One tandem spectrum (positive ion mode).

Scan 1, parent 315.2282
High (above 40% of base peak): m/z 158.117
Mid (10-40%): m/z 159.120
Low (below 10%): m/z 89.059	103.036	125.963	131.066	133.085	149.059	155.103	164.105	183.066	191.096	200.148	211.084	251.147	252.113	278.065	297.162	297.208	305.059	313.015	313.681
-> Best ion formula, uncertain: C16H31N2O4+. RT 2.2 min.
Peak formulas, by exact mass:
149.059 C9H9O2+
158.117 C8H16NO2+

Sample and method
Organism or sample type: Homo sapiens
Mass spectrometer: maXis impact HD
Method: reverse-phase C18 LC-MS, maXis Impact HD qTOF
Material: stool (fecal swab)
Extract: 90% ethanol-water
Dataset: American Gut Phase 1 - Metabolomics
